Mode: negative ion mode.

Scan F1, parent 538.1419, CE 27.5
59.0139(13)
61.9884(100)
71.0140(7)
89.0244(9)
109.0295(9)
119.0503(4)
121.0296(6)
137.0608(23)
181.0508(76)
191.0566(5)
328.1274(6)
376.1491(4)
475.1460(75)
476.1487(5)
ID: By mass alone: 109.0295 C6H5O2-, 89.0244 C3H5O3-, 71.0140 C3H3O2-, 59.0139 C2H3O2-. Candidate ion formulas, none certain: C24H29ClN3O7S- (100% of fragment height). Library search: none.

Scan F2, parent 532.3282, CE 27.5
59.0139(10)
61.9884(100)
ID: By mass alone: 59.0139 C2H3O2-. Candidate ion formulas, none certain: C30H46NO7- (81% of fragment height). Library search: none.

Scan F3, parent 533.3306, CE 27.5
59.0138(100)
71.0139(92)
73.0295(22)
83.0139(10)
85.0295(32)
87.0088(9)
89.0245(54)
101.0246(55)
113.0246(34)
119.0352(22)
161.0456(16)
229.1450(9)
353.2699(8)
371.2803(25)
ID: By mass alone: 161.0456 C6H9O5-, 119.0352 C4H7O4-, 113.0246 C5H5O3-, 101.0246 C4H5O3-, 89.0245 C3H5O3-, 87.0088 C3H3O3-, 85.0295 C4H5O2-, 83.0139 C4H3O2-, 73.0295 C3H5O2-, 71.0139 C3H3O2-, 59.0138 C2H3O2-. Commonly read as 161.0456 (hexose fragment), 113.0246 (hexuronic acid or hexose fragment), 89.0245 (lactate), though other structures fit. Formula: undetermined. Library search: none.

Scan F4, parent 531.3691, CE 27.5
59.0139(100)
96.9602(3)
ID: Ion formula probably C32H51O6-. Estimated probability 0.73.
Peak assignments: m/z 59.0139 C2H3O2-

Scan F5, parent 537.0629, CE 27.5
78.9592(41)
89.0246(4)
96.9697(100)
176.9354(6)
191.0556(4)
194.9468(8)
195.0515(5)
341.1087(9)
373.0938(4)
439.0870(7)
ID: Reads as inorganic or metal-containing ion. Estimated probability 0.80.

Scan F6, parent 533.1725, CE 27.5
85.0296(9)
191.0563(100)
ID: Ion formula probably C19H33O17-. Estimated probability 0.82.
Peak assignments: m/z 85.0296 C4H5O2-; m/z 191.0563 C7H11O6-

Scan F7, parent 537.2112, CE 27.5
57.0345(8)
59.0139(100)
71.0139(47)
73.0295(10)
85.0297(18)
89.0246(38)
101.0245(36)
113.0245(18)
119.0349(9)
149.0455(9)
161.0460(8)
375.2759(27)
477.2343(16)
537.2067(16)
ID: C24H38ClO11-; most likely C24H38O11 as [M+Cl]-. No structure assigned. Estimated probability 0.75.
Ranked candidates for C24H38O11 [M+Cl]-: CC1=C(C=CC(C)OC2OC(COC3OCC(O)C(O)C3O)C(O)C(O)C2O)C(C)(C)CC(=O)C1 10%; CC(=O)C=CC1=C(C)CC(OC2OC(COC3OCC(O)(CO)C3O)C(O)C(O)C2O)CC1(C)C 7%; not listed 83%
Peak assignments: m/z 57.0345 C3H5O-; m/z 59.0139 C2H3O2-; m/z 71.0139 C3H3O2-; m/z 73.0295 C3H5O2-; m/z 85.0297 C4H5O2-; m/z 89.0246 C3H5O3-; m/z 101.0245 C4H5O3-; m/z 113.0245 C5H5O3-; m/z 119.0349 C4H7O4-; m/z 149.0455 C5H9O5-; m/z 161.0460 C6H9O5-; m/z 477.2343 C22H37O11- (loss of C2HCl); m/z 537.2067 precursor

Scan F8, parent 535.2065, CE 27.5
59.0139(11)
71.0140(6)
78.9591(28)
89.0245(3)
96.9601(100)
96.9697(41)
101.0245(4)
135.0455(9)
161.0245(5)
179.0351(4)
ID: By mass alone: 71.0140 C3H3O2-, 59.0139 C2H3O2-. Formula: undetermined. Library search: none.

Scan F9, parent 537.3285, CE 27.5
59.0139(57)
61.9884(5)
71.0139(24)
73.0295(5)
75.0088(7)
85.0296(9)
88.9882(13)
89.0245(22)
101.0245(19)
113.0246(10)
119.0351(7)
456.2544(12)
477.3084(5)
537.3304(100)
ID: Candidate ion formulas, none certain: C26H49O11- (84% of fragment height); C27H45N4O7- (88% of fragment height). Assuming C26H49O11-: main product ions: 477.3084 C24H45O9-, 119.0351 C4H7O4-, 113.0246 C5H5O3-, 101.0245 C4H5O3-, 89.0245 C3H5O3-, 88.9882 C2HO4-, 85.0296 C4H5O2-, 75.0088 C2H3O3-, 73.0295 C3H5O2-, 71.0139 C3H3O2-, 59.0139 C2H3O2-. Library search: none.

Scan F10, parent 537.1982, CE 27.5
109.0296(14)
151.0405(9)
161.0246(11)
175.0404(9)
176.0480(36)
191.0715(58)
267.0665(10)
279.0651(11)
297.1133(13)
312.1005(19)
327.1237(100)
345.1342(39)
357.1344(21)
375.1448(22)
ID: [M-H]- of C26H34O12; a weak lead is COc1cc(C2OCC(C(O)c3ccc(OC4OC(CO)C(O)C(O)C4O)c(OC)c3)C2CO)ccc1O or something close to it. Likely class: Lignan glycosides. Estimated probability 0.52.
Ranked candidates for C26H34O12 [M-H]-: COc1cc(C(O)C2COC(c3ccc(OC4OC(CO)C(O)C(O)C4O)c(OC)c3)C2CO)ccc1O 30%; COc1cc(C2OCC(C(O)c3ccc(OC4OC(CO)C(O)C(O)C4O)c(OC)c3)C2CO)ccc1O 15%; olivil 4-O-glucopyranoside, COc1cc(CC2(O)COC(c3ccc(OC4OC(CO)C(O)C(O)C4O)c(OC)c3)C2CO)ccc1O 3%; not listed 52%
Peak assignments: m/z 109.0296 C6H5O2-; m/z 151.0405 C8H7O3-; m/z 161.0246 C9H5O3-; m/z 175.0404 C10H7O3-; m/z 176.0480 C10H8O3-•; m/z 191.0715 C11H11O3-; m/z 267.0665 C16H11O4-; m/z 297.1133 C18H17O4-; m/z 312.1005 C18H16O5-•; m/z 327.1237 C19H19O5-; m/z 345.1342 C19H21O6- (loss of C7H12O6); m/z 357.1344 C20H21O6- (loss of C6H12O6); m/z 375.1448 C20H23O7- (loss of C6H10O5)

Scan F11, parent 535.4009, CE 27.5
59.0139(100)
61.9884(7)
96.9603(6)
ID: By mass alone: 59.0139 C2H3O2-. Candidate ion formulas, none certain: C32H55O6- (44% of fragment height). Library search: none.

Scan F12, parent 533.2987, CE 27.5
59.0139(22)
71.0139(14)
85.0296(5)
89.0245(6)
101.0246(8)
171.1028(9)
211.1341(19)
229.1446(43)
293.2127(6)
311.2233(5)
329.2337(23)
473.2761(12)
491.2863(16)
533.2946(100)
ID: By mass alone: 171.1028 C9H15O3-, 101.0246 C4H5O3-, 89.0245 C3H5O3-, 85.0296 C4H5O2-, 71.0139 C3H3O2-, 59.0139 C2H3O2-. Formula: undetermined. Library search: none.

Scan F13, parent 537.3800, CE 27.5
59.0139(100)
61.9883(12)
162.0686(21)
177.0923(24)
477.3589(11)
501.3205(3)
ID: Ion formula probably C31H53O7-. Estimated probability 0.54.
Peak assignments: m/z 59.0139 C2H3O2-; m/z 162.0686 C10H10O2-•; m/z 177.0923 C11H13O2-; m/z 477.3589 C29H49O5- (loss of C2H4O2)

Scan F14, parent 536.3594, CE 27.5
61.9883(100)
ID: Ion formula probably C30H50NO7-. Estimated probability 0.68.

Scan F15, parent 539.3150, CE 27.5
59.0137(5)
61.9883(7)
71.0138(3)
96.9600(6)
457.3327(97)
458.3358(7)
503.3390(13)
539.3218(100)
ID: Mass differences fit HCl to 503.3390. By mass alone: 59.0137 C2H3O2-. Formula: undetermined. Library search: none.

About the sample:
Source given for the study: Ilex latifolia
Acquired on: Q Exactive
Dataset: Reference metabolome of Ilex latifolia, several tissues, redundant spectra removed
